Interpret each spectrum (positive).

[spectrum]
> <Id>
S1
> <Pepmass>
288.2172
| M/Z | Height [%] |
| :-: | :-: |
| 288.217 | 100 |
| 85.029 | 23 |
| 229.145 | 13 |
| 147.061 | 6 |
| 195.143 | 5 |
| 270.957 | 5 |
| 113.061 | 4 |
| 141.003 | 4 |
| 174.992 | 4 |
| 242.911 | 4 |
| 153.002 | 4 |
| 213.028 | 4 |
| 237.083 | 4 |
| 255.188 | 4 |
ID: The ion is C15H30NO4+. Eluted at 3.6 min.

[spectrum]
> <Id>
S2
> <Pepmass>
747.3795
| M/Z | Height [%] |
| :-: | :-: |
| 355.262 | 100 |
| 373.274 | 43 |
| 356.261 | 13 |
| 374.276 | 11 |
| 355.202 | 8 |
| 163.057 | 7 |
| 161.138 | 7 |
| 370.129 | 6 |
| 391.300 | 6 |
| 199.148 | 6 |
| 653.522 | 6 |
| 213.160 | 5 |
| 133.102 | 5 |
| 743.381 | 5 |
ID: Likely formula C36H58O16 ([M+H]+, ion C36H59O16+). Eluted at 3.9 min.

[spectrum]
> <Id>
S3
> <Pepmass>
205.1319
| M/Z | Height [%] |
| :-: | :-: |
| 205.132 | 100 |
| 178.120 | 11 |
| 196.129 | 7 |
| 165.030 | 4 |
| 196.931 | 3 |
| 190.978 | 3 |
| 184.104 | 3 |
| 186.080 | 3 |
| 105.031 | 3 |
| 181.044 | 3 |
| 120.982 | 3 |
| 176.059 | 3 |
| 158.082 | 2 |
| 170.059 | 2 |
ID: The ion is C10H18N2NaO+. This scan alone may not settle the call. Eluted at 3.0 min.

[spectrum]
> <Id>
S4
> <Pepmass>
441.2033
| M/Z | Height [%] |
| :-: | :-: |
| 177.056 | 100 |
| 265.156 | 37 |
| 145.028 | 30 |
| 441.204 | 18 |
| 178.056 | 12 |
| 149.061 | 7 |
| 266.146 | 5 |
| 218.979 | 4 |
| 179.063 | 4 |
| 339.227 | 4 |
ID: Tentatively Diferuloyl putrescine, COc1cc(C=CC(=O)NCCCCNC(=O)C=Cc2ccc(O)c(OC)c2)ccc1O or a related isomer (C24H28N2O6, [M+H]+). This scan alone may not settle the call. Eluted at 3.5 min.
Peak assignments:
  145.028 C9H5O2+
  149.061 C9H9O2+
  177.056 C10H9O3+
  441.204 C24H29N2O6+ (precursor)
Ranked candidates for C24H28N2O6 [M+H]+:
  40% Diferuloyl putrescine, COc1cc(C=CC(=O)NCCCCNC(=O)C=Cc2ccc(O)c(OC)c2)ccc1O
  4% COc1ccc(C=CC(=O)NCCCCNC(=O)C=Cc2ccc(OC)c(O)c2)cc1O
  56% something else

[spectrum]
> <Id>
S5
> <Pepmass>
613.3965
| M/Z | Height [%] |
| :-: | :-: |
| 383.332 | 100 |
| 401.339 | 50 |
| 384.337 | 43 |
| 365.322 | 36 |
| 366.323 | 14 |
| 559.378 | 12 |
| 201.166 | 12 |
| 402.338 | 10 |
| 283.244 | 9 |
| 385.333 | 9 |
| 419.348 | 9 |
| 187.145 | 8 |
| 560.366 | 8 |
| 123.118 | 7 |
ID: Best ion formula, uncertain: C33H57O10+. This scan alone may not settle the call. Eluted at 4.6 min.

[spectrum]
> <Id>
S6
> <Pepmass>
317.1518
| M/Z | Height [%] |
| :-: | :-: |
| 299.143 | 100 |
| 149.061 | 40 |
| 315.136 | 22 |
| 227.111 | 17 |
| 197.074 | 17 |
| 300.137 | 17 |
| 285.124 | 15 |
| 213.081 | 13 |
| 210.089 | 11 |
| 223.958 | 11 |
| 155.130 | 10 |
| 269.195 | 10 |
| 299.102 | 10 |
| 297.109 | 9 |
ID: Unknown. Eluted at 3.7 min.

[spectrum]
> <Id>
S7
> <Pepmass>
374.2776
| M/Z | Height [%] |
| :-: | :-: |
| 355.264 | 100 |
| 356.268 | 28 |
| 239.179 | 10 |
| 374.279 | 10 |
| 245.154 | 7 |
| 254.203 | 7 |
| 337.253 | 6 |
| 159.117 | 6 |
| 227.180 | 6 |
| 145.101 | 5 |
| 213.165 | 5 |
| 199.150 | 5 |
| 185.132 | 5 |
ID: Low-mass fragments fit 159.117 C12H15+, 145.101 C11H13+. Eluted at 4.5 min.

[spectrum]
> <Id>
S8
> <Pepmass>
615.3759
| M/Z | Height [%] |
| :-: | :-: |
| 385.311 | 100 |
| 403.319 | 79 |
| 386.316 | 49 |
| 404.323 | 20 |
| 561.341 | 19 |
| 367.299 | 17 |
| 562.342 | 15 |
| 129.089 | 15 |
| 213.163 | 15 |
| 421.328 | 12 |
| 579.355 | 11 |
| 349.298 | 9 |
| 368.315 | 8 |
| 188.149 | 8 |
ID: The ion is C32H55O11+. This scan alone may not settle the call. Eluted at 4.1 min.

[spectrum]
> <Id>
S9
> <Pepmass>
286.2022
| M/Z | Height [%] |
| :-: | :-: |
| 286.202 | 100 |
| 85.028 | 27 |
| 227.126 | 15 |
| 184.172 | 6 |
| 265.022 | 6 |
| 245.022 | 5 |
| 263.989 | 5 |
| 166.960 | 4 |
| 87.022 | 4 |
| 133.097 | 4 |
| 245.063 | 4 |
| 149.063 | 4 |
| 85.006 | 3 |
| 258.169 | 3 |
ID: Best ion formula, uncertain: C15H28NO4+. Eluted at 3.1 min.

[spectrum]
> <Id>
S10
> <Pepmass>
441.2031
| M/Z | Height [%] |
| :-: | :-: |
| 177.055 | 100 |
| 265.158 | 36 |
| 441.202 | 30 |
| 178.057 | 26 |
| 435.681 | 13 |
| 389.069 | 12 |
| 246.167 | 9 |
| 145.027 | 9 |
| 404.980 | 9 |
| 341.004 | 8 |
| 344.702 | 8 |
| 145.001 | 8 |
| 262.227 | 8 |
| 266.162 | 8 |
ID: [M+H]+ of C24H28N2O6; probably Diferuloyl putrescine, COc1cc(C=CC(=O)NCCCCNC(=O)C=Cc2ccc(O)c(OC)c2)ccc1O or a near isomer. Likely class: Cinnamic acids and derivatives. Eluted at 3.4 min.
Peak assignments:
  177.055 C10H9O3+
  441.202 C24H29N2O6+ (precursor)
Ranked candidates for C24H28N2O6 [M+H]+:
  47% Diferuloyl putrescine, COc1cc(C=CC(=O)NCCCCNC(=O)C=Cc2ccc(O)c(OC)c2)ccc1O
  10% COc1ccc(C=CC(=O)NCCCCNC(=O)C=Cc2ccc(OC)c(O)c2)cc1O
  43% something else

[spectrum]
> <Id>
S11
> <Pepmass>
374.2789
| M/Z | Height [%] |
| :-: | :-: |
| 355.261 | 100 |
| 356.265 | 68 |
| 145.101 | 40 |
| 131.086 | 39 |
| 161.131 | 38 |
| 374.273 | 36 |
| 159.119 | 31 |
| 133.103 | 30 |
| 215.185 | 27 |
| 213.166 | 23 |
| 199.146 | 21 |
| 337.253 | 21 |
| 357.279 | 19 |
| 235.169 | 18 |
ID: Low-mass fragments fit 145.101 C11H13+. Eluted at 4.4 min.

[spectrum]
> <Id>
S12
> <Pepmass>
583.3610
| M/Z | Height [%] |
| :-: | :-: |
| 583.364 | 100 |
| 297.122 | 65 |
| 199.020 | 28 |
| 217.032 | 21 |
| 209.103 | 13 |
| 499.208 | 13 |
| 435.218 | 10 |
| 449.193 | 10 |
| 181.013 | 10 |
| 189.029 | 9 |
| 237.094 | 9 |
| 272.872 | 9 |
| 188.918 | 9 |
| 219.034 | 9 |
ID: Best ion formula, uncertain: C33H52NaO7+. Another ion of the same compound would help confirm this. Eluted at 4.7 min.

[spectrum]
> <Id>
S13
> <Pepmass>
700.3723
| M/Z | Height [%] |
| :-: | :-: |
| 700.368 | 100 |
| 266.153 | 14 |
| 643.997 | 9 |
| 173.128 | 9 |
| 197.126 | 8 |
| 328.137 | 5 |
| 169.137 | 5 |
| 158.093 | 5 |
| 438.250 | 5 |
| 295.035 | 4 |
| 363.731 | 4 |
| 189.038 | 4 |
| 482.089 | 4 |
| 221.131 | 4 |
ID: Low-mass fragments fit 173.128 C8H17N2O2+, 158.093 C6H12N3O2+. Eluted at 3.2 min.

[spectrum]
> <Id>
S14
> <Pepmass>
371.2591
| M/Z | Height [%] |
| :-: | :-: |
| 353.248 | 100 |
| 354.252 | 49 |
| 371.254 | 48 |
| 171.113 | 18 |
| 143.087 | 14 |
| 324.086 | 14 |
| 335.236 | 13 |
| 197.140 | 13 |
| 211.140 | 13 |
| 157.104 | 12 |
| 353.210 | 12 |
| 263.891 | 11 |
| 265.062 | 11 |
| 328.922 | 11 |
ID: Best ion formula, uncertain: C24H35O3+. Eluted at 3.6 min.

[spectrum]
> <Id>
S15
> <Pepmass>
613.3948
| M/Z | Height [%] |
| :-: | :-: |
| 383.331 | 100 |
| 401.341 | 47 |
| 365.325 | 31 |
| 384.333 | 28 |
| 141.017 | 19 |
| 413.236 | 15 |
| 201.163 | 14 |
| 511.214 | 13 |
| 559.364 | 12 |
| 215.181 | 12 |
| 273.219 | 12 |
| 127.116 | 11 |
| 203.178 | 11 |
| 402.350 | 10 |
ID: Likely formula C33H56O10 ([M+H]+, ion C33H57O10+). This scan alone may not settle the call. Eluted at 4.6 min.
Peak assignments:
  201.163 C15H21+
  215.181 C16H23+
  383.331 C27H43O+
  401.341 C27H45O2+
  402.350 C27H46O2+•
  559.364 C33H51O7+ (3 H2O lost)
Ranked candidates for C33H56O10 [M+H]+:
  16% cholestane-3,7,12,25-tetrol-3-glucuronide, CC(CCCC(C)(C)O)C1CCC2C3C(O)CC4CC(OC5OC(C(=O)O)C(O)C(O)C5O)CCC4(C)C3CC(O)C12C
  84% something else

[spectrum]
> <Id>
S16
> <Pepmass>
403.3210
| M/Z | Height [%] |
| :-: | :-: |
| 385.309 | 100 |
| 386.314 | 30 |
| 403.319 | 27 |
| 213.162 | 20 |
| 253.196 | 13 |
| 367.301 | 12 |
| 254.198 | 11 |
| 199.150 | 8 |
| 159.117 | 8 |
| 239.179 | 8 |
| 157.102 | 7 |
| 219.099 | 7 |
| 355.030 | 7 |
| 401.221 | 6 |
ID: Likely formula C26H42O3 ([M+H]+, ion C26H43O3+). Eluted at 4.5 min.

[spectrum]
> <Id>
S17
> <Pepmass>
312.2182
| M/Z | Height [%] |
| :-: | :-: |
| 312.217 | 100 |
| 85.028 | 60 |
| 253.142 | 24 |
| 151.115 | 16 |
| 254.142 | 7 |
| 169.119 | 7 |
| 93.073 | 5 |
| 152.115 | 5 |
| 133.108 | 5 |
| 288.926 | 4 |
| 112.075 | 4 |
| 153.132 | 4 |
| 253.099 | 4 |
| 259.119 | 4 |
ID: Best ion formula, uncertain: C17H30NO4+. Eluted at 4.1 min.
Peak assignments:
  85.028 C4H5O2+
  312.217 C17H30NO4+ (precursor)

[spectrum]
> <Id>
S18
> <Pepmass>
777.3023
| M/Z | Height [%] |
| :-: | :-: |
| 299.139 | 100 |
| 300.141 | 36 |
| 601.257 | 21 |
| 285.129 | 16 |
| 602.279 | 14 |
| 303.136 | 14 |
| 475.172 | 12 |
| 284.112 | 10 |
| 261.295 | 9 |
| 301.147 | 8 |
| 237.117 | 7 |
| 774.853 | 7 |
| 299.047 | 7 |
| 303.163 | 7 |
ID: Best ion formula, uncertain: C39H45N4O13+. This scan alone may not settle the call. Eluted at 4.2 min.
Peak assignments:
  285.129 C9H21N2O8+
  299.047 C6H11N4O10+
  299.139 C17H19N2O3+
  303.136 C19H17N3O+•
  475.172 C23H27N2O9+

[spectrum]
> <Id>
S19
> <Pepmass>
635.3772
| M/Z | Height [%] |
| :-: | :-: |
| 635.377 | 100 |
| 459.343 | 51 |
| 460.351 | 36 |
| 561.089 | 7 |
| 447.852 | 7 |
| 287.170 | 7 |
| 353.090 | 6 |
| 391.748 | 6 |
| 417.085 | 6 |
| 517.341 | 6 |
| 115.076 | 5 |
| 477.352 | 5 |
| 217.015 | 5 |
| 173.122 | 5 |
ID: Best ion formula, uncertain: C33H56NaO10+. Eluted at 4.8 min.

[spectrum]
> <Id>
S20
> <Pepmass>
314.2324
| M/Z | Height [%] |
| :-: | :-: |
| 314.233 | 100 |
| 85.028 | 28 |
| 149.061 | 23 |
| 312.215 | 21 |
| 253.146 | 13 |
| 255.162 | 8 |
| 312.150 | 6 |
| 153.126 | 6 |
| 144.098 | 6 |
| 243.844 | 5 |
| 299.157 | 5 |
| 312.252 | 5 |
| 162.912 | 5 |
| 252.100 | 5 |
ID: The ion is C17H32NO4+. This scan alone may not settle the call. Eluted at 4.0 min.

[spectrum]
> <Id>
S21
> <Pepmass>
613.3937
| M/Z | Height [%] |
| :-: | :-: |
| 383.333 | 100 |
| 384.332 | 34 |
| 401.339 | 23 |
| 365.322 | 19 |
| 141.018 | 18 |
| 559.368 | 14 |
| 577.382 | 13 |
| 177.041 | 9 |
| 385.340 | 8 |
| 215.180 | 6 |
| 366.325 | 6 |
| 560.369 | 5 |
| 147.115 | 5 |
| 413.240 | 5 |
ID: The ion is C33H57O10+. This scan alone may not settle the call. Eluted at 4.8 min.

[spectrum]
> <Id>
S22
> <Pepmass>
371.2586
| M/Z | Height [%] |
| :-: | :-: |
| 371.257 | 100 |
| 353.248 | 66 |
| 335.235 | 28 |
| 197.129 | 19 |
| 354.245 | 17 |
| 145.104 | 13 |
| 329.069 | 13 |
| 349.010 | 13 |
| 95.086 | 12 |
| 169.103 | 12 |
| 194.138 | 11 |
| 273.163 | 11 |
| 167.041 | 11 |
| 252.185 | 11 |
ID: The ion is C24H35O3+. Eluted at 3.6 min.

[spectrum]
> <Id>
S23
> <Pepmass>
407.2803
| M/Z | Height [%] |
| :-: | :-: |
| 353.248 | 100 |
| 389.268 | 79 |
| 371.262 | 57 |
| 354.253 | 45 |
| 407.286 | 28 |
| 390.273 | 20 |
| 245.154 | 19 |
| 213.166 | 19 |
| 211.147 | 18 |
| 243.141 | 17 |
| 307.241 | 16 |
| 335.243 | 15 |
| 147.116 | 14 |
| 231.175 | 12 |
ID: The ion is C24H39O5+. This scan alone may not settle the call. Eluted at 4.2 min.

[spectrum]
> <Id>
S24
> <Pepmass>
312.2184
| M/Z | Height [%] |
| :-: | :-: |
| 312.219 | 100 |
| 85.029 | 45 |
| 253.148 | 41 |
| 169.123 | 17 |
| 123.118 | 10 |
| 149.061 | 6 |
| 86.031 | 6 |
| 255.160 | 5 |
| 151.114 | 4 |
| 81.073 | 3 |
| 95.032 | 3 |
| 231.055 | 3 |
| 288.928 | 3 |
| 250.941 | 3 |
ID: The ion is C17H30NO4+. This scan alone may not settle the call. Eluted at 4.1 min.
Peak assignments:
  85.029 C4H5O2+
  149.061 C9H9O2+ (C8H21NO2 lost)
  169.123 C10H17O2+ (C7H13NO2 lost)
  255.160 C14H23O4+ (C3H7N lost)
  312.219 C17H30NO4+ (precursor)

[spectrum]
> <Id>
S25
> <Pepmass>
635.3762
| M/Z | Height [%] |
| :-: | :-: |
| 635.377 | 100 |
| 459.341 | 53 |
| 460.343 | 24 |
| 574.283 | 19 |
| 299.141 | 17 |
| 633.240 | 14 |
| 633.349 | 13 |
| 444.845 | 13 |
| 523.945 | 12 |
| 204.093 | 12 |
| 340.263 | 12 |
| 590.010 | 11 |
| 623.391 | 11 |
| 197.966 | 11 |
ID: Best ion formula, uncertain: C33H56NaO10+. This scan alone may not settle the call. Eluted at 4.6 min.

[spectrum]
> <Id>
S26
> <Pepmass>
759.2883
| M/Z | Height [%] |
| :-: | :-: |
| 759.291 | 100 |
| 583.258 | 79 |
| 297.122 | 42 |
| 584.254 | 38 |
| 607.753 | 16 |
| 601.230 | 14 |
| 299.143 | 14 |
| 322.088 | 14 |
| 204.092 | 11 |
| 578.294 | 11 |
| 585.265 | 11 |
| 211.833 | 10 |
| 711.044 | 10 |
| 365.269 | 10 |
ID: Likely formula C39H42N4O12 ([M+H]+, ion C39H43N4O12+). Likely class: Tetrapyrroles and derivatives. This scan alone may not settle the call. Eluted at 4.1 min.
Peak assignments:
  297.122 C14H19NO6+•
  299.143 C22H19O+
  322.088 C10H16N3O9+
  584.254 C37H34N3O4+ (C2H9NO8 lost)
  759.291 C39H43N4O12+ (precursor)

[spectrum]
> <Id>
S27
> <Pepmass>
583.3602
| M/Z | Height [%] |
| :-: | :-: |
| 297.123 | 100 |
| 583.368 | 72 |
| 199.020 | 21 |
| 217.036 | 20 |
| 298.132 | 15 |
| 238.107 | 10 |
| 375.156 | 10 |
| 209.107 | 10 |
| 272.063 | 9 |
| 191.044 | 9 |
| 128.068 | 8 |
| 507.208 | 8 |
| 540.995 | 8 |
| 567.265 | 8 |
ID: Best ion formula, uncertain: C33H52NaO7+. Another ion of the same compound would help confirm this. Eluted at 4.7 min.

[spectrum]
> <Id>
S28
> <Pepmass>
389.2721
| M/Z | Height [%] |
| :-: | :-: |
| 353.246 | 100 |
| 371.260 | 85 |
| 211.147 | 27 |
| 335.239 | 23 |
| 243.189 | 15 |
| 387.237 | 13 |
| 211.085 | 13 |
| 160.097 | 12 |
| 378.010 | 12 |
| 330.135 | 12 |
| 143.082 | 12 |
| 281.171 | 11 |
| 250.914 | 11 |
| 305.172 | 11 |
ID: Low-mass fragments fit 160.097 C7H14NO3+, 143.082 C6H11N2O2+. Eluted at 3.6 min.

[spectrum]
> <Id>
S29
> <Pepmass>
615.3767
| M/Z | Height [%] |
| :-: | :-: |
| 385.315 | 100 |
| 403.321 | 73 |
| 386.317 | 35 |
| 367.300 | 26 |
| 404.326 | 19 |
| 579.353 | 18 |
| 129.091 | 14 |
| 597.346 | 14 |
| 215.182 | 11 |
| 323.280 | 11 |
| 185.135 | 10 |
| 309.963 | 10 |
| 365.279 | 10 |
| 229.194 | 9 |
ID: The ion is C32H55O11+. This scan alone may not settle the call. Eluted at 4.1 min.

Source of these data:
Sample origin: Homo sapiens
Instrument: impact
Preparation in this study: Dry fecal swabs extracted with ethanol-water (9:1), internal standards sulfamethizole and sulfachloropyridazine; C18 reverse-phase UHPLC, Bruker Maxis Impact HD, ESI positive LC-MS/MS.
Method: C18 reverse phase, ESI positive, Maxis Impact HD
Clinical group: healthy
Time: day 24
Material: feces
Extract: ethanol-water (9:1)
Project: Malawi Legume Study
Tags: Stool, metabolomics
